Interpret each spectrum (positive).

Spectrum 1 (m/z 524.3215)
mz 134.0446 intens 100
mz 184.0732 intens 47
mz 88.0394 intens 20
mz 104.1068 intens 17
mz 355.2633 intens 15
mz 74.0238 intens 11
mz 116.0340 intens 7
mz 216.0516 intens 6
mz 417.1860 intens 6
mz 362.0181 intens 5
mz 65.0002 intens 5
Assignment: Candidate ion formulas, none certain: C28H46NO8+ 0.79. Assuming C28H46NO8+: fragments: 355.2633 C24H35O2+, 134.0446 C4H8NO4+, 104.1068 C5H14NO+, 88.0394 C3H6NO2+. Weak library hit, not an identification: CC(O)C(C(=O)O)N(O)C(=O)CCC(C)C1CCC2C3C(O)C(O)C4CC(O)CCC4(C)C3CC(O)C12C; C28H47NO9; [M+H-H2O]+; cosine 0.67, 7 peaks. tR 4.4 min.

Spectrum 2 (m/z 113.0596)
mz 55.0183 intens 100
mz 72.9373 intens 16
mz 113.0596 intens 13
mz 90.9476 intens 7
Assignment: Likely formula C6H8O2 ([M+H]+, ion C6H9O2+). This scan alone may not settle the call. tR 4.7 min.
Possible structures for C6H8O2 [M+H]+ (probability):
2-(Methoxymethyl)furan, COCc1ccco1: 15%
4-methoxy-4H-pyran, COC1C=COC=C1: 4%
3-methoxy-2-methylfuran, COc1ccoc1C: 3%
something else: 78%

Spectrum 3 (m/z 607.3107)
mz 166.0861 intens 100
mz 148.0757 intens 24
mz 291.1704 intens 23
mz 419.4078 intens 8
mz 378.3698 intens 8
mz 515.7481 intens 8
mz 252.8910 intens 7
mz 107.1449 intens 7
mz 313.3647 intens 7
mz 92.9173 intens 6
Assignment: Tentative composition C33H43N4O7+. Class: Tetrapyrroles and derivatives. This scan alone may not settle the call. tR 4.5 min.

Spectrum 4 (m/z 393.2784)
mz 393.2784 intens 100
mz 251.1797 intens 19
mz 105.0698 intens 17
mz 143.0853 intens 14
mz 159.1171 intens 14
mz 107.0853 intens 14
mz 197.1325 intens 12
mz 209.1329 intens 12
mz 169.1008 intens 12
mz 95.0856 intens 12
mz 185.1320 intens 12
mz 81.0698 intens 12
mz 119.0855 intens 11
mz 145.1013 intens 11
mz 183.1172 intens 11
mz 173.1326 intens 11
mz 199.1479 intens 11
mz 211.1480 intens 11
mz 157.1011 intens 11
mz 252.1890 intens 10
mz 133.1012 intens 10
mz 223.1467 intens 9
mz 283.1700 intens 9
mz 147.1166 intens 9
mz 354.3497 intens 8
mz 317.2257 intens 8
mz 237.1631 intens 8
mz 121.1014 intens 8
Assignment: Tentative composition C27H37O2+. tR 4.5 min.
Possible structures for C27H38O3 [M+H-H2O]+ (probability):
C=C1C(=CC=C2CCCC3(C)C2CCC3C(C)C=CC(=O)C2CC2)CC(O)CC1O: 4%
C=C1C(=CC=C2CCCC3(C)C2CCC3C(C)CC#CC2(C)CO2)CC(O)CC1O: 4%
C=C1C(=CC=C2CCCC3(C)C(C(C)CC#CC(C)(C)O)=CCC23)CC(O)CC1O: 4%
something else: 88%

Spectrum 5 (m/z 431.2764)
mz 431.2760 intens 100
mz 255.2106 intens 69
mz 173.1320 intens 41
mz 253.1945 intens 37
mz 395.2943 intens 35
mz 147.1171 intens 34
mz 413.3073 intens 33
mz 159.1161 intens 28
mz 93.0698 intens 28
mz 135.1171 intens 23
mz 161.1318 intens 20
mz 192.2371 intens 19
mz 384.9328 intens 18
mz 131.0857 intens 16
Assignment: [M+Na]+ of C24H40O5; a weak lead is cholic acid, CC(CCC(=O)O)C1CCC2C3C(O)CC4CC(O)CCC4(C)C3CC(O)C12C or something close to it. This scan alone may not settle the call. tR 4.8 min.

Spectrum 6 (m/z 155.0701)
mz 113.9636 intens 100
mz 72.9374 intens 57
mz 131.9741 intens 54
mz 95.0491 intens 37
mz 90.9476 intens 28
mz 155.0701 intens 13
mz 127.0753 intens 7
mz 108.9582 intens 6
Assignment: Neutral losses: C2H4O2 to 95.0491. Composition C8H11O3+; not identified further. Much of the strong signal is not assigned to this ion. tR 4.7 min.

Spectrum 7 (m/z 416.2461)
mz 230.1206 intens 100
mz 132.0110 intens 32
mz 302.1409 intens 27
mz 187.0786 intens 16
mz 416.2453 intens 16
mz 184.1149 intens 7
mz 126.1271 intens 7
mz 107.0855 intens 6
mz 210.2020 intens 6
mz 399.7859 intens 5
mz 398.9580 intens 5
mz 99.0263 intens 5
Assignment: Candidate ion formulas, none certain: C21H38NO5S+ 0.82. The first would be C21H37NO5S as [M+H]+. Assuming C21H38NO5S+: main product ions: 302.1409 C14H24NO4S+, 230.1206 C11H20NO2S+, 132.0110 C4H6NO2S+. tR 4.5 min.

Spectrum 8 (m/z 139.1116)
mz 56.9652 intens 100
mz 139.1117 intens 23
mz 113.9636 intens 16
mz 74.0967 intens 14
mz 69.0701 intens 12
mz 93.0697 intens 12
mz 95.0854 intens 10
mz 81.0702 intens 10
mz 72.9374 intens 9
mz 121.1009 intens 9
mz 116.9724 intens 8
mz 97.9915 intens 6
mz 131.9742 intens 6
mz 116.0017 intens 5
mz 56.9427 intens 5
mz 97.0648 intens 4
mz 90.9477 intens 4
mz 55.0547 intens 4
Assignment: Neutral losses: C2H6O to 93.0697. Composition C9H15O+; not identified further. Much of the strong signal is not assigned to this ion. tR 4.7 min.

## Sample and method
Source given for the study: environmental samples
Acquired on: Q Exactive
Preparation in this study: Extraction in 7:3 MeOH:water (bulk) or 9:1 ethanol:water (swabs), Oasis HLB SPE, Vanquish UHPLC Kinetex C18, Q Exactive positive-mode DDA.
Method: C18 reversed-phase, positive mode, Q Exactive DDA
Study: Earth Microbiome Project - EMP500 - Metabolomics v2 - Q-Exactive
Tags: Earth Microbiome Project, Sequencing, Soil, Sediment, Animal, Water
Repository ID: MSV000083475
